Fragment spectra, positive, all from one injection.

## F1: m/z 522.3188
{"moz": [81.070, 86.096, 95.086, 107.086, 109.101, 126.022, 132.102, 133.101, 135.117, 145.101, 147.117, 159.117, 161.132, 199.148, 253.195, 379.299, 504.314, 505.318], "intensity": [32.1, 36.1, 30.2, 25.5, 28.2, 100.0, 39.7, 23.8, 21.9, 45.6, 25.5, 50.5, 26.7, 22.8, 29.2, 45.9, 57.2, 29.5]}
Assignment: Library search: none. Formula: undetermined. Low-mass fragments fit 161.132 C12H17+, 159.117 C12H15+, 147.117 C11H15+, 145.101 C11H13+, 135.117 C10H15+, 133.101 C10H13+, 109.101 C8H13+, 107.086 C8H11+, 95.086 C7H11+, 86.096 C5H12N+, 81.070 C6H9+. Commonly read as 86.096 (leucine or isoleucine immonium), though other structures fit. Elutes at 4.2 min.

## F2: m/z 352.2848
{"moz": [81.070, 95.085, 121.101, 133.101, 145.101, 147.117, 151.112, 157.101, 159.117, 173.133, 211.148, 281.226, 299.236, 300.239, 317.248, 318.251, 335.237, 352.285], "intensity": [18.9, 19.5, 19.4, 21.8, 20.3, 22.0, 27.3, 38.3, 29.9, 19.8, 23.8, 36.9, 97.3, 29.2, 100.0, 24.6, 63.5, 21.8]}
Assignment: Likely formula C21H34O3 ([M+NH4]+, ion C21H38NO3+). Elutes at 4.3 min.
Peak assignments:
  81.070: C6H9+
  95.085: C7H11+
  121.101: C9H13+
  133.101: C10H13+
  145.101: C11H13+
  147.117: C11H15+
  151.112: C10H15O+
  157.101: C12H13+
  159.117: C12H15+
  173.133: C13H17+
  281.226: C21H29+ loss of H9NO3
  299.236: C21H31O+ loss of 2 H2O + NH3
  317.248: C21H33O2+ loss of H2O + NH3
  352.285: C21H38NO3+ precursor
Possible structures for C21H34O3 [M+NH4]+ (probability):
  CC(=O)C1CCC2C3CC(O)C4CC(O)CCC4(C)C3CCC12C (0.34)
  5alpha-pregnan-3alpha,11beta-diol-20-one, CC(=O)C1CCC2C3CCC4CC(O)CCC4(C)C3C(O)CC12C (0.24)
  CC(=O)C1(O)CCC2C3CCC4CC(O)CCC4(C)C3CCC21C (0.07)
  3alpha,12alpha-Dihydroxy-5beta-pregnan-20-one, CC(=O)C1CCC2C3CCC4CC(O)CCC4(C)C3CC(O)C12C (0.06)
  CCC1C(=O)CC2C3CCC4CC(O)C(O)CC4(C)C3CCC12C (0.03)
  other (0.26)

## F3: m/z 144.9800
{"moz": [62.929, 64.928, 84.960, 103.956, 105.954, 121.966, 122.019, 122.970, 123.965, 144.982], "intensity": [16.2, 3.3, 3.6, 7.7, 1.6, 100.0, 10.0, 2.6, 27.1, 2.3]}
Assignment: Likely inorganic or metal-containing ion. Elutes at 4.3 min.

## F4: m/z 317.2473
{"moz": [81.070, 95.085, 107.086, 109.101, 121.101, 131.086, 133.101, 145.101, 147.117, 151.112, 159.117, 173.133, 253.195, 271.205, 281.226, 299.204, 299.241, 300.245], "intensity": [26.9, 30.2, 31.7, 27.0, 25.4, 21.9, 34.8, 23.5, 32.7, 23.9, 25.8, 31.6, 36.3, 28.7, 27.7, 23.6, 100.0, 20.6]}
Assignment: Likely formula C21H32O2 ([M+H]+, ion C21H33O2+). Elutes at 4.3 min.
Peak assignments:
  81.070: C6H9+
  95.085: C7H11+
  107.086: C8H11+
  109.101: C8H13+
  121.101: C9H13+
  131.086: C10H11+
  133.101: C10H13+
  145.101: C11H13+
  147.117: C11H15+
  151.112: C10H15O+
  159.117: C12H15+
  173.133: C13H17+
  253.195: C19H25+ loss of C2H8O2
  271.205: C19H27O+ loss of C2H6O
  281.226: C21H29+ loss of 2 H2O
Possible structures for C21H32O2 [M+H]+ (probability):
  5beta-pregnan-3,20-dione, CC(=O)C1CCC2C3CCC4CC(=O)CCC4(C)C3CCC12C (0.40)
  CC12CCC(O)CC1=CCC1C2CCC2(C)C1CCC21CCO1 (0.13)
  other (0.47)

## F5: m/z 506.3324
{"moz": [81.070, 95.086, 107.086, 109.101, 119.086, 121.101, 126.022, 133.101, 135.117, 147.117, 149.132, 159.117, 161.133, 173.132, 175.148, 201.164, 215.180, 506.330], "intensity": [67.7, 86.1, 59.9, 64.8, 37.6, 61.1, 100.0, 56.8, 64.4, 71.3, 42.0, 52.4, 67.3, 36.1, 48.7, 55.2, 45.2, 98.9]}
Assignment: Tentatively 3alpha,7alpha-dihydroxy-5beta-cholestan-26-oyl taurine, CC(CCCC(C)C1CCC2C3C(O)CC4CC(O)CCC4(C)C3CCC12C)C(=O)NCCS(=O)(=O)O or a related isomer (C29H51NO6S, [M+H-2H2O]+). Elutes at 4.3 min.
Peak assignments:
  81.070: C6H9+
  95.086: C7H11+
  107.086: C8H11+
  109.101: C8H13+
  119.086: C9H11+
  121.101: C9H13+
  126.022: C2H8NO3S+
  133.101: C10H13+
  135.117: C10H15+
  147.117: C11H15+
  149.132: C11H17+
  159.117: C12H15+
  161.133: C12H17+
  173.132: C13H17+
  175.148: C13H19+
  201.164: C15H21+
  215.180: C16H23+
  506.330: C29H48NO4S+ precursor
Possible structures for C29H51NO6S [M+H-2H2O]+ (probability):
  3alpha,7alpha-dihydroxy-5beta-cholestan-26-oyl taurine, CC(CCCC(C)C1CCC2C3C(O)CC4CC(O)CCC4(C)C3CCC12C)C(=O)NCCS(=O)(=O)O (0.39)
  other (0.61)

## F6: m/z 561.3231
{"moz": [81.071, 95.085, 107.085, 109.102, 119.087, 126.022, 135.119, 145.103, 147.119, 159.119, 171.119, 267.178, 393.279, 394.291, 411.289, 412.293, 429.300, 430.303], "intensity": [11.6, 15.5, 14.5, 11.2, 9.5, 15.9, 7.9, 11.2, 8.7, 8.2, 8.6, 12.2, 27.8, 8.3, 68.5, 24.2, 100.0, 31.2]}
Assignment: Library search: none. Formula: undetermined. Low-mass fragments fit 119.087 C9H11+, 109.102 C8H13+, 107.085 C8H11+, 95.085 C7H11+, 81.071 C6H9+. Elutes at 4.3 min.

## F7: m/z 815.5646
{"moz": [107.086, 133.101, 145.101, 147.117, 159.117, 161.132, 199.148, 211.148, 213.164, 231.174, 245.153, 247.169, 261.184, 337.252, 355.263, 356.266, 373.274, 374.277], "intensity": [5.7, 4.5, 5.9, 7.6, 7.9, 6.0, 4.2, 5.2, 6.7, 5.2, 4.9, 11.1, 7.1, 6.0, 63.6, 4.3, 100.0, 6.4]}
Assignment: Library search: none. Formula: undetermined. Low-mass fragments fit 161.132 C12H17+, 159.117 C12H15+, 147.117 C11H15+, 145.101 C11H13+, 107.086 C8H11+. Elutes at 4.3 min.

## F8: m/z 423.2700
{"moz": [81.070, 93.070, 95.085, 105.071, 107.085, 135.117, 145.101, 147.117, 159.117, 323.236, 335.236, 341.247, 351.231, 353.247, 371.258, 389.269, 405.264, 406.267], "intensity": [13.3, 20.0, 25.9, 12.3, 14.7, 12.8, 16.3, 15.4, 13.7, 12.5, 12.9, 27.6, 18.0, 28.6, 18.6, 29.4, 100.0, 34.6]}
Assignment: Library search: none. Formula: undetermined. Low-mass fragments fit 159.117 C12H15+, 147.117 C11H15+, 145.101 C11H13+, 135.117 C10H15+, 107.085 C8H11+, 105.071 C8H9+, 95.085 C7H11+, 93.070 C7H9+, 81.070 C6H9+. Elutes at 4.3 min.

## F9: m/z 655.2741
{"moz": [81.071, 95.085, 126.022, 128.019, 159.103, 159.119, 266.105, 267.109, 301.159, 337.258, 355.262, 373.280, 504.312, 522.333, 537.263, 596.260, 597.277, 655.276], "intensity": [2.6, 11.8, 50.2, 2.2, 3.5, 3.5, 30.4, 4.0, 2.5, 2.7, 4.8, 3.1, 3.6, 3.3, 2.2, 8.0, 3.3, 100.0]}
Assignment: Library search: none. Formula: undetermined. Low-mass fragments fit 95.085 C7H11+, 81.071 C6H9+. Elutes at 4.3 min.

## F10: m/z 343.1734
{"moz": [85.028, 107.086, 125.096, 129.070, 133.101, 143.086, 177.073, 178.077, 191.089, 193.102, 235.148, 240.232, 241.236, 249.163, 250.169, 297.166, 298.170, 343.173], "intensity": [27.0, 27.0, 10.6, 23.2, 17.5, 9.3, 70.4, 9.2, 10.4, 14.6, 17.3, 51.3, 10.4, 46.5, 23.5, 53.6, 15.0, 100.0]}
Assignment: Ion formula probably C21H27O2S+. Elutes at 4.3 min.
Peak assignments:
  85.028: C4H5O2+
  107.086: C8H11+
  125.096: C8H13O+
  129.070: C10H9+
  133.101: C10H13+
  143.086: C11H11+
  177.073: C11H13S+
  191.089: C12H15S+
  193.102: C15H13+
  235.148: C18H19+
  249.163: C19H21+ loss of C2H6O2S
  297.166: C20H25S+ loss of CH2O2
  343.173: C21H27O2S+ precursor

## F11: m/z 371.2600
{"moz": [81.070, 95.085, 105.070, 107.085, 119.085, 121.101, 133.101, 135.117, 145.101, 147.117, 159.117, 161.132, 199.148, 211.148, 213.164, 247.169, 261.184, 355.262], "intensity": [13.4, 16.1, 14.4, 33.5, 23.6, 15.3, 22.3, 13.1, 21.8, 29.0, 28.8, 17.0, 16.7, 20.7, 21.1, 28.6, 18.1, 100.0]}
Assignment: Composition C24H35O3+; not identified further. Elutes at 4.4 min.
Peak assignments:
  81.070: C6H9+
  95.085: C7H11+
  105.070: C8H9+
  107.085: C8H11+
  119.085: C9H11+
  121.101: C9H13+
  133.101: C10H13+
  135.117: C10H15+
  145.101: C11H13+
  147.117: C11H15+
  159.117: C12H15+
  161.132: C12H17+
  199.148: C15H19+
  211.148: C16H19+
  213.164: C16H21+
  247.169: C16H23O2+
  261.184: C17H25O2+

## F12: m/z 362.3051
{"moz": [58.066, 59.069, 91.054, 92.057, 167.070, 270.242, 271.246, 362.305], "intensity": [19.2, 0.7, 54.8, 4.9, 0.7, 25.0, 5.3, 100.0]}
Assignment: [M]+ of C23H40NO2; probably C[N+](C)(CCCCCCCCCCCCCC(=O)O)Cc1ccccc1 or a near isomer. Elutes at 4.4 min.
Peak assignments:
  58.066: C3H8N+
  91.054: C7H7+
  270.242: C16H32NO2+ loss of C7H8
  362.305: C23H40NO2+ precursor
Possible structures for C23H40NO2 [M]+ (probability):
  C[N+](C)(CCCCCCCCCCCCCC(=O)O)Cc1ccccc1 (0.77)
  other (0.23)

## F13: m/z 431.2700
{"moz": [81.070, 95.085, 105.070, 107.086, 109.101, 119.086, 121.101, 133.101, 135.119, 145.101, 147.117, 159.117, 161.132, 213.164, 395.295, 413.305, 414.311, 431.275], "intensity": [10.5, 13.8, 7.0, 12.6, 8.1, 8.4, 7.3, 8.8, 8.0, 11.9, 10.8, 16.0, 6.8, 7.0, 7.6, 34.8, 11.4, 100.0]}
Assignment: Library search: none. Formula: undetermined. Precursor loses HCl to 395.295. Low-mass fragments fit 161.132 C12H17+, 159.117 C12H15+, 147.117 C11H15+, 145.101 C11H13+, 133.101 C10H13+, 121.101 C9H13+, 119.086 C9H11+, 109.101 C8H13+, 107.086 C8H11+, 105.070 C8H9+, 95.085 C7H11+, 81.070 C6H9+. Elutes at 4.4 min.

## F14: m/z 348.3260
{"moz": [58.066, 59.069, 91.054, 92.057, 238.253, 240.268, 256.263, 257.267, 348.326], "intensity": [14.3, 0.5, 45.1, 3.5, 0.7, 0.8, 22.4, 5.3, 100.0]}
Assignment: Likely formula C23H42NO ([M]+, ion C23H42NO+). Elutes at 4.4 min.
Peak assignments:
  58.066: C3H8N+
  91.054: C7H7+
  256.263: C16H34NO+ loss of C7H8
  348.326: C23H42NO+ precursor
Possible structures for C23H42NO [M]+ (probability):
  CCCCCCCCCCCCC(O)C[N+](C)(C)Cc1ccccc1 (in silico) (0.16)
  other (0.84)

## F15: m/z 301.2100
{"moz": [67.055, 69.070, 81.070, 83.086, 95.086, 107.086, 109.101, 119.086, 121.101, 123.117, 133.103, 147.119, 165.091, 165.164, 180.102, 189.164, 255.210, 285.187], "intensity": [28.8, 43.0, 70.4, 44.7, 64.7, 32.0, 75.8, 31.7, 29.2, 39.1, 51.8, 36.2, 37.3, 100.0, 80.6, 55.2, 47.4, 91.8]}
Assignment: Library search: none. Formula: undetermined. Low-mass fragments fit 165.164 C12H21+, 123.117 C9H15+, 95.086 C7H11+, 83.086 C6H11+, 81.070 C6H9+, 69.070 C5H9+, 67.055 C5H7+. Elutes at 4.4 min.

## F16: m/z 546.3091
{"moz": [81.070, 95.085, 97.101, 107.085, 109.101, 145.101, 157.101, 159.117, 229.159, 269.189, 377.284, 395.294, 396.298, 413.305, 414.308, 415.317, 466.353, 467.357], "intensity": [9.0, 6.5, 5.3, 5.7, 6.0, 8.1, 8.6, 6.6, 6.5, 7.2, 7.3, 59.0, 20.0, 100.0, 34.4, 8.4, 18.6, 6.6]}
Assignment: Ion formula probably C27H48NO8S+. Elutes at 4.4 min.

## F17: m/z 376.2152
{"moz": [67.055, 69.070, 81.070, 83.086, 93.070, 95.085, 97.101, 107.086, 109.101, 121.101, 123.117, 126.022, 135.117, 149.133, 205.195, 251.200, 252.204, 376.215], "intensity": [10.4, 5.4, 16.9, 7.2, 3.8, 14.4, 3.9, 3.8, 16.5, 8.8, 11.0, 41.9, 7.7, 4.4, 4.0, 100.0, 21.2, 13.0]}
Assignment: A weak lead: FA 16:2;O amide of taurine, C18H33NO5S, [M+H]+. Elutes at 4.4 min.
Peak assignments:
  67.055: C5H7+
  69.070: C5H9+
  81.070: C6H9+
  83.086: C6H11+
  95.085: C7H11+
  109.101: C8H13+
  121.101: C9H13+
  123.117: C9H15+
  126.022: C2H8NO3S+
  135.117: C10H15+
  149.133: C11H17+
  205.195: C15H25+
  251.200: C16H27O2+
  376.215: C18H34NO5S+ precursor

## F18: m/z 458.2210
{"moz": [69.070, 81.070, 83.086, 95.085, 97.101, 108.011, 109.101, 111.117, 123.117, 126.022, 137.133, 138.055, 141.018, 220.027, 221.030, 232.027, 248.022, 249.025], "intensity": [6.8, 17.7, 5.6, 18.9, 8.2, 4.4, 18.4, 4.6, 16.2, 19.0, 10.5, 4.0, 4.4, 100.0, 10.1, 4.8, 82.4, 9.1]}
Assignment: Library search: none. Ranked ion formulas (unconfirmed): C22H36NO7S+ (100% of fragment height). The first would be C22H35NO7S as [M+H]+. Under C22H36NO7S+: peaks explained: 248.022 C8H10NO6S+, 232.027 C8H10NO5S+, 220.027 C7H10NO5S+, 141.018 C6H5O4+, 137.133 C10H17+, 126.022 C2H8NO3S+, 123.117 C9H15+, 111.117 C8H15+, 109.101 C8H13+, 108.011 C2H6NO2S+, 97.101 C7H13+, 95.085 C7H11+, 83.086 C6H11+, 81.070 C6H9+, 69.070 C5H9+. Elutes at 4.4 min.

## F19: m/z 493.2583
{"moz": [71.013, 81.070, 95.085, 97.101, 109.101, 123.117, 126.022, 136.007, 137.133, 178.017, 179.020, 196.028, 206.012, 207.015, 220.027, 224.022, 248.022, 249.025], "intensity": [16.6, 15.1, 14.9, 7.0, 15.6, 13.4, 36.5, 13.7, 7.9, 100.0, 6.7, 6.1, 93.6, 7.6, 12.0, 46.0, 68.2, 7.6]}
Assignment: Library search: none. Formula: undetermined. Low-mass fragments fit 137.133 C10H17+, 123.117 C9H15+, 109.101 C8H13+, 97.101 C7H13+, 95.085 C7H11+, 81.070 C6H9+, 71.013 C3H3O2+. Elutes at 4.4 min.

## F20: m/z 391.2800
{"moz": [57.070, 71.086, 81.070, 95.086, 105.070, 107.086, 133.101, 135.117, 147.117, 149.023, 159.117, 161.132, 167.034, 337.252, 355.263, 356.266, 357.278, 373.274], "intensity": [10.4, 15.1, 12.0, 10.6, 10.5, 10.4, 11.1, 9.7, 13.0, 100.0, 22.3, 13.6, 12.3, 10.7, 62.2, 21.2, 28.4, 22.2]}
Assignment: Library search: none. Formula: undetermined. Low-mass fragments fit 161.132 C12H17+, 159.117 C12H15+, 147.117 C11H15+, 135.117 C10H15+, 133.101 C10H13+, 107.086 C8H11+, 105.070 C8H9+, 95.086 C7H11+, 81.070 C6H9+, 71.086 C5H11+, 57.070 C4H9+. Elutes at 4.4 min.

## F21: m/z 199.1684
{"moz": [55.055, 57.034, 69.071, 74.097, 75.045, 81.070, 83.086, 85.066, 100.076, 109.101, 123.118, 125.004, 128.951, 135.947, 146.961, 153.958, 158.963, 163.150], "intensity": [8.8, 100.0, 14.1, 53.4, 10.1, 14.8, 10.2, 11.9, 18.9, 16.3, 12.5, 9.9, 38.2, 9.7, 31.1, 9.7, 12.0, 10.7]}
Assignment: Likely formula C12H22O2 ([M+H]+, ion C12H23O2+). Elutes at 4.5 min.
Peak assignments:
  55.055: C4H7+
  57.034: C3H5O+
  69.071: C5H9+
  75.045: C3H7O2+
  81.070: C6H9+
  83.086: C6H11+
  85.066: C5H9O+
  109.101: C8H13+ loss of C4H10O2

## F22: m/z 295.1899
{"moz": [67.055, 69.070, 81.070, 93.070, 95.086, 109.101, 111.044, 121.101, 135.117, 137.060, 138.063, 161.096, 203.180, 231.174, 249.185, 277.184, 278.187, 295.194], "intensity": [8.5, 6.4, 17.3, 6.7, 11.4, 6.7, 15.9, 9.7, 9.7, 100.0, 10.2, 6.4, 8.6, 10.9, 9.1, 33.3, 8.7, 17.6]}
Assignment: Likely formula C17H26O4 ([M+H]+, ion C17H27O4+). Elutes at 4.5 min.
Peak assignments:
  67.055: C5H7+
  69.070: C5H9+
  81.070: C6H9+
  93.070: C7H9+
  95.086: C7H11+
  109.101: C8H13+
  111.044: C6H7O2+
  121.101: C9H13+
  135.117: C10H15+
  137.060: C8H9O2+
  161.096: C11H13O+
  203.180: C15H23+ loss of C2H4O4
  231.174: C16H23O+ loss of CH2O2 + H2O
  249.185: C16H25O2+ loss of CH2O2

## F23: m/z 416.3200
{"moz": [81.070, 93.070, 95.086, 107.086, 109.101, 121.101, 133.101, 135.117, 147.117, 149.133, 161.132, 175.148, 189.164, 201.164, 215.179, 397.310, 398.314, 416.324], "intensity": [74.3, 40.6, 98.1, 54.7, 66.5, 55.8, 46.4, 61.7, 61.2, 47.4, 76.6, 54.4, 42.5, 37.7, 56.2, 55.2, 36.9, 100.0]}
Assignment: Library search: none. Ranked ion formulas (unconfirmed): C23H46NO3S+ (87% of fragment height). Low-mass fragments fit 161.132 C12H17+, 149.133 C11H17+, 147.117 C11H15+, 135.117 C10H15+, 133.101 C10H13+, 121.101 C9H13+, 109.101 C8H13+, 107.086 C8H11+, 95.086 C7H11+, 93.070 C7H9+, 81.070 C6H9+. Elutes at 4.5 min.

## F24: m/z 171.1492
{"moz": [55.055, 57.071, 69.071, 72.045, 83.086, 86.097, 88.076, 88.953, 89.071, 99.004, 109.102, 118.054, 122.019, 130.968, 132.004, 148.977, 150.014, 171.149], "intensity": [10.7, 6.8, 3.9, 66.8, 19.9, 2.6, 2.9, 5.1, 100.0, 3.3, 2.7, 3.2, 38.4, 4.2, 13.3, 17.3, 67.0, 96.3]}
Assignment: [M+H]+ of C9H18N2O; best candidate, uncertain: 3-Cyclohexyl-1,1-dimethylurea, CN(C)C(=O)NC1CCCCC1. Elutes at 4.5 min.
Peak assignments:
  55.055: C4H7+
  57.071: C4H9+
  72.045: C3H6NO+ loss of C6H13N
  83.086: C6H11+ loss of C3H8N2O
  89.071: C3H9N2O+ loss of C6H10
  171.149: C9H19N2O+ precursor
Possible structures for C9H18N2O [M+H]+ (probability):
  3-Cyclohexyl-1,1-dimethylurea, CN(C)C(=O)NC1CCCCC1 (0.62)
  other (0.38)

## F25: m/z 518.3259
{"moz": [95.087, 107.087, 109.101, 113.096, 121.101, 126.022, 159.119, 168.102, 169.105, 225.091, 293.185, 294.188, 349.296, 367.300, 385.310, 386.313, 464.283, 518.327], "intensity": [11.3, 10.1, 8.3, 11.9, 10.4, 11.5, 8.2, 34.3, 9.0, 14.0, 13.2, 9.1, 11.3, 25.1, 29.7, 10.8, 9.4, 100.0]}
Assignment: Ion formula probably C30H48NO4S+. A better scan would help confirm this. Elutes at 4.5 min.
Peak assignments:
  95.087: C7H11+
  107.087: C8H11+
  109.101: C8H13+
  113.096: C7H13O+
  121.101: C9H13+
  126.022: C2H8NO3S+
  168.102: C9H14NO2+
  225.091: C15H13O2+
  294.188: C17H28NOS+
  349.296: C22H39NO2+•
  367.300: C26H39O+
  385.310: C26H41O2+
  464.283: C26H42NO4S+ loss of C4H6
  518.327: C30H48NO4S+ precursor

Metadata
Sample origin: Mus musculus
Mass spectrometer: Q Exactive
Study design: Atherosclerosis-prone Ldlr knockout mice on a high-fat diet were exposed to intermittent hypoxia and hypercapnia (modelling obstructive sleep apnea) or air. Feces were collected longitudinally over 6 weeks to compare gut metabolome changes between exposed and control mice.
Sample: health: healthy; medium: high-fat diet; treatment: air (control); material: feces; time: age 10.5 weeks; method: RPLC positive mode Q Exactive; genotype: Ldlr knockout
Study: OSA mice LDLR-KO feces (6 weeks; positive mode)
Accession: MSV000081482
